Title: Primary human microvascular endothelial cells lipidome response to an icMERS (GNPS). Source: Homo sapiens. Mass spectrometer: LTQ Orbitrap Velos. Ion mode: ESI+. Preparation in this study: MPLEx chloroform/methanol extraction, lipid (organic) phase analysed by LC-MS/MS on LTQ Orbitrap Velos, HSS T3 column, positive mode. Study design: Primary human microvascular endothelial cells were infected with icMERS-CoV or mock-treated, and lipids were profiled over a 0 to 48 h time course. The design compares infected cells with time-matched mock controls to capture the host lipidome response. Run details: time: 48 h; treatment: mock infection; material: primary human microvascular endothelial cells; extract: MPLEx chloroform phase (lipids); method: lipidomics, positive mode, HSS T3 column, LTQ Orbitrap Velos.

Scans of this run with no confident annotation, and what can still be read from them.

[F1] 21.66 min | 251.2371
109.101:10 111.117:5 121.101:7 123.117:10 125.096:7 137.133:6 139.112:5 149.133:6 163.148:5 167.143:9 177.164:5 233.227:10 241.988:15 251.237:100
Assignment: Losses from the precursor: H2O to 233.227. Peaks explained: 233.227 C17H29+, 167.143 C11H19O+, 125.096 C8H13O+, 123.117 C9H15+, 121.101 C9H13+, 109.101 C8H13+. The ion is C17H31O+.

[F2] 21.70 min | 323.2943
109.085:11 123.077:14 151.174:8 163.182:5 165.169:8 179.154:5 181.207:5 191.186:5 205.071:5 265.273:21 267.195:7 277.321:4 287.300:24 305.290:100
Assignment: Best ion formula, uncertain: C21H39O2+. A better scan would help confirm this. Some main peaks are unassigned, so the spectrum may be mixed.

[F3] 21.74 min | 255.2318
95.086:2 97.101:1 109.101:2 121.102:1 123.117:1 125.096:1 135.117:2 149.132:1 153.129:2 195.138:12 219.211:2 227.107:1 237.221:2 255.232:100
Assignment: Losses from the precursor: H2O to 237.221, 2 H2O to 219.211. Main product ions: 219.211 C16H27+, 95.086 C7H11+. The ion is C16H31O2+.

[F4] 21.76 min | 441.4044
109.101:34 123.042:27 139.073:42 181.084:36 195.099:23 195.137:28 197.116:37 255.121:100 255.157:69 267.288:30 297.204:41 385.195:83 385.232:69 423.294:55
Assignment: Small ions: 109.101 C8H13+.

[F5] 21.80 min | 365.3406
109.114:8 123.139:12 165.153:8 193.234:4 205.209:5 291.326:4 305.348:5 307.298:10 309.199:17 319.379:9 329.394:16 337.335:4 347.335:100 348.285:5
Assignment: The ion is C24H45O2+. A better scan would help confirm this.

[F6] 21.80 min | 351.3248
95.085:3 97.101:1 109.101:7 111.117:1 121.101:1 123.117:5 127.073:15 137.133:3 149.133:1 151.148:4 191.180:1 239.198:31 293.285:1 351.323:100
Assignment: Small ions: 151.148 C11H19+, 123.117 C9H15+, 109.101 C8H13+.

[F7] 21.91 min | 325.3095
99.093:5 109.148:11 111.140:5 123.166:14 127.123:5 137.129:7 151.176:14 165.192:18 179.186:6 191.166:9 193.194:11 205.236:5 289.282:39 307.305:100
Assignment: The ion is C21H41O2+. A better scan would help confirm this. Some main peaks are unassigned, so the spectrum may be mixed.

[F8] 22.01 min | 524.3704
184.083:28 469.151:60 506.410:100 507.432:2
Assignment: The ion is C26H55NO7P+. Some main peaks are unassigned, so the spectrum may be mixed.
